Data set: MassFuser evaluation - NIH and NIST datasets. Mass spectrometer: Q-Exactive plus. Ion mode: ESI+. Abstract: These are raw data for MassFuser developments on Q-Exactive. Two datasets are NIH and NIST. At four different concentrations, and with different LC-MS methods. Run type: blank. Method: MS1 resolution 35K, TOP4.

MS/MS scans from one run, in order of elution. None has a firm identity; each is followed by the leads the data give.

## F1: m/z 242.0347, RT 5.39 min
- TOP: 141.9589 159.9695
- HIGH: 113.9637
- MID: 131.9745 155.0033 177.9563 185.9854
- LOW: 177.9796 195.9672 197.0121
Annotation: Likely inorganic or metal-containing ion.

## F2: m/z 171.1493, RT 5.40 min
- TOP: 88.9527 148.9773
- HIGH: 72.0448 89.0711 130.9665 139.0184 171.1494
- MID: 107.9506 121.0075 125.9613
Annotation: Assigned ions: 89.0711 C3H9N2O+, 72.0448 C3H6NO+. Ion formula probably C9H19N2O+. Some main peaks are unassigned, so the spectrum may be mixed.

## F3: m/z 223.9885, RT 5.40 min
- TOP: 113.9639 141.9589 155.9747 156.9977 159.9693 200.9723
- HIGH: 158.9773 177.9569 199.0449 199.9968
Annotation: Likely inorganic or metal-containing ion.

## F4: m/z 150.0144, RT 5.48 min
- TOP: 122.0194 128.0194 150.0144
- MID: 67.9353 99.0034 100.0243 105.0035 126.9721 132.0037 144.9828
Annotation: Precursor loses H2O to 132.0037, CO to 122.0194. No confident formula. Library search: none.

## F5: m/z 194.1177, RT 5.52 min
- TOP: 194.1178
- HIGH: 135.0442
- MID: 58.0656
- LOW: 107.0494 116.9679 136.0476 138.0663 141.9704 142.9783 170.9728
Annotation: Precursor loses C3H9N to 135.0442. Assigned ions: 135.0442 C8H7O2+, 58.0656 C3H8N+. [M]+ of C11H16NO2; best candidate, uncertain: (4-carboxyphenyl)methyl-trimethylazanium, C[N+](C)(C)Cc1ccc(C(=O)O)cc1.
Ranked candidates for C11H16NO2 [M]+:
(4-carboxyphenyl)methyl-trimethylazanium, C[N+](C)(C)Cc1ccc(C(=O)O)cc1 (56%)
(3-carboxyphenyl)methyl-trimethylazanium, C[N+](C)(C)Cc1cccc(C(=O)O)c1 (6%)
not listed (38%)

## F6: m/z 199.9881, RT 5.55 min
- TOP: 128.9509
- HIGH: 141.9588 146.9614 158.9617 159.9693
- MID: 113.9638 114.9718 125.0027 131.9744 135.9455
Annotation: Likely inorganic or metal-containing ion.

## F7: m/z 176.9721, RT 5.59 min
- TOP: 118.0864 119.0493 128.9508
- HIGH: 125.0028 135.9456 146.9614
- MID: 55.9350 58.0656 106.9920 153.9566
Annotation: Reads as iron adduct ion (FeC3H7NO4+).

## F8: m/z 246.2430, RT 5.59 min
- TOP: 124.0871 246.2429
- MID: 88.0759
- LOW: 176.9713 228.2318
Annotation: Ion formula probably C14H32NO2+.

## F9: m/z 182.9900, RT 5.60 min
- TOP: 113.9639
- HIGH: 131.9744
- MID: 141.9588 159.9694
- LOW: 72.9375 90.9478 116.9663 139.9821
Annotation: Likely inorganic or metal-containing ion.

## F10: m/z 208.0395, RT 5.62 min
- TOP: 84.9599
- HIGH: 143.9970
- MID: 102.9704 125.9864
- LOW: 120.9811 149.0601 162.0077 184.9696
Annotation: Reads as calcium adduct ion (CaC7H10N3O2+).

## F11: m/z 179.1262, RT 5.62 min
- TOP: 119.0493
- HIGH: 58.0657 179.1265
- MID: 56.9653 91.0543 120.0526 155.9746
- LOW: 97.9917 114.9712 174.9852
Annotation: No confident formula. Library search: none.

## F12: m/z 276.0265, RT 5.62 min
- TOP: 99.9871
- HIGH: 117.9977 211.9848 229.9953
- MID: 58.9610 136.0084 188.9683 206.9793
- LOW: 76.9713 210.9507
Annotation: Likely inorganic or metal-containing ion.

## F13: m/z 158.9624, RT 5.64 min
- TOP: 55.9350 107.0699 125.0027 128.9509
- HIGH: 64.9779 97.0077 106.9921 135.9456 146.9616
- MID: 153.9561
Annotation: Likely inorganic or metal-containing ion.

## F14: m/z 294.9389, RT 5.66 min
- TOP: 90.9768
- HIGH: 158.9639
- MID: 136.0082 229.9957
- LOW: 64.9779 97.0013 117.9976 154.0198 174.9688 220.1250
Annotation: Likely inorganic or metal-containing ion.

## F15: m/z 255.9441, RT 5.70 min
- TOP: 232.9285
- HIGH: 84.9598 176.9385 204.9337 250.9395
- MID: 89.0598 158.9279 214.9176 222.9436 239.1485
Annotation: Likely inorganic or metal-containing ion.

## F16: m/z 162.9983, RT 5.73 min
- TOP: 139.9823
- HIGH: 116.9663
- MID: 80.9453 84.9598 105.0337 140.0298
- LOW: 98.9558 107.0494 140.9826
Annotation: Likely inorganic or metal-containing ion.

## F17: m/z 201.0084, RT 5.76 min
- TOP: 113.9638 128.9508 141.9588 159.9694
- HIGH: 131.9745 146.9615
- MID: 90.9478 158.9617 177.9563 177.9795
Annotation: Likely inorganic or metal-containing ion.

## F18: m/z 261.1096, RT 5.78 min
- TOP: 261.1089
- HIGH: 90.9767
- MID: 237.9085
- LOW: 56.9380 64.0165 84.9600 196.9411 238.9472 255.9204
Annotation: Likely inorganic or metal-containing ion.

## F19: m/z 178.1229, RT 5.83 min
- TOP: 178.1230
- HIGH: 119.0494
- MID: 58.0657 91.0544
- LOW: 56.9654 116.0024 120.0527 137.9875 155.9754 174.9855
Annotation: Precursor loses C3H9N to 119.0494. Ion formula probably C11H16NO+. The call may need more than this one scan.

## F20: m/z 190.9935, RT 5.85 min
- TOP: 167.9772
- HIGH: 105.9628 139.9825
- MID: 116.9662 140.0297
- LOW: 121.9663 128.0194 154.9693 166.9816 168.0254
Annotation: Likely inorganic or metal-containing ion.

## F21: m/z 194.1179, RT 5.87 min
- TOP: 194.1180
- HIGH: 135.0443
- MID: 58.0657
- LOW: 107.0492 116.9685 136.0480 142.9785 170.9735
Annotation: Precursor loses C3H9N to 135.0443. Main product ions: 135.0443 C8H7O2+, 107.0492 C7H7O+, 58.0657 C3H8N+. [M]+ of C11H16NO2; best candidate, uncertain: (4-carboxyphenyl)methyl-trimethylazanium, C[N+](C)(C)Cc1ccc(C(=O)O)cc1.
Ranked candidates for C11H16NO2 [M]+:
(4-carboxyphenyl)methyl-trimethylazanium, C[N+](C)(C)Cc1ccc(C(=O)O)cc1 (57%)
(3-carboxyphenyl)methyl-trimethylazanium, C[N+](C)(C)Cc1cccc(C(=O)O)c1 (6%)
not listed (37%)

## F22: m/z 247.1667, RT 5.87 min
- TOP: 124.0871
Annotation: Ion formula probably C12H19N6+.

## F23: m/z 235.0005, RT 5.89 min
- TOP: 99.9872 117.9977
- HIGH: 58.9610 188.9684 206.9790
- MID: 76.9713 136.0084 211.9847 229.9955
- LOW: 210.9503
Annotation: Likely inorganic or metal-containing ion.

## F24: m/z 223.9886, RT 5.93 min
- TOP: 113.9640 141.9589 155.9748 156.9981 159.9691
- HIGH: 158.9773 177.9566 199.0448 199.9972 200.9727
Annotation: Likely inorganic or metal-containing ion.

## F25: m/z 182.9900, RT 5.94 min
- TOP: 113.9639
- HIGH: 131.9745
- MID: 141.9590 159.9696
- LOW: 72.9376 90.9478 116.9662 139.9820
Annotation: Likely inorganic or metal-containing ion.

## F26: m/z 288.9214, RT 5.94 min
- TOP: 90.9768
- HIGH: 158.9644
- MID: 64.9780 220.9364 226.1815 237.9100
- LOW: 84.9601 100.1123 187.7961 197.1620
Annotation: Likely inorganic or metal-containing ion.

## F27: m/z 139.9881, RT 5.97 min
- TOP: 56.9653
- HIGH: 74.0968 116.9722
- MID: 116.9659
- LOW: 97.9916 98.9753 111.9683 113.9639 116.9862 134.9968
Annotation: Likely inorganic or metal-containing ion.

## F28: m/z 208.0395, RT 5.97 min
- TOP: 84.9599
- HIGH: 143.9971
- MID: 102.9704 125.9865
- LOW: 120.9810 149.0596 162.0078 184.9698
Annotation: Reads as calcium adduct ion (CaC7H10N3O2+).

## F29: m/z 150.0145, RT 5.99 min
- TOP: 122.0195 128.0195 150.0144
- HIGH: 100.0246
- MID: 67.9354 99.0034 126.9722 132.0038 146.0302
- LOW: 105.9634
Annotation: Precursor loses H2O to 132.0038, CO to 122.0195. No confident formula. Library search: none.

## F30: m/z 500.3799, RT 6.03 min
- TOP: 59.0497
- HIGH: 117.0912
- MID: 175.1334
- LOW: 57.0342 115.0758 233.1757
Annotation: Fragments: 175.1334 C9H19O3+, 117.0912 C6H13O2+, 59.0497 C3H7O+, 57.0342 C3H5O+. [M+NH4]+ of C24H50O9, probably PPG (8), CC(O)COC(C)COC(C)COC(C)COC(C)COC(C)COC(C)COC(C)CO.
Ranked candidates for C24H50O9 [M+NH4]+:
PPG (8), CC(O)COC(C)COC(C)COC(C)COC(C)COC(C)COC(C)COC(C)CO (72%)
CC(O)COC(C)COC(C)COC(C)COCC(C)OCC(C)OCC(C)OCC(C)O (6%)
not listed (22%)

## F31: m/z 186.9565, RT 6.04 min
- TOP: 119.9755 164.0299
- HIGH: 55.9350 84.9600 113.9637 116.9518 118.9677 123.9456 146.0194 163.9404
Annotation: Likely inorganic or metal-containing ion.

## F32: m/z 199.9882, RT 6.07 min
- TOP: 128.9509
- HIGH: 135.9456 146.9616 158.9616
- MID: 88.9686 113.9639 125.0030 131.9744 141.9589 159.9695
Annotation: Likely inorganic or metal-containing ion.

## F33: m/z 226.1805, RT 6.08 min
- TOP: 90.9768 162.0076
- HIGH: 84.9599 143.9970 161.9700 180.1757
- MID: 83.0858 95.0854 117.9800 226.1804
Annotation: Precursor loses CH2O2 to 180.1757. Composition C13H24NO2+; not identified further. This ion alone may not settle the call. Some main peaks are unassigned, so the spectrum may be mixed.

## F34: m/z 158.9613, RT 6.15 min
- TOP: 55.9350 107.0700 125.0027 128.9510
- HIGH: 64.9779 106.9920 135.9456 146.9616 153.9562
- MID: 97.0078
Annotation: Likely inorganic or metal-containing ion.
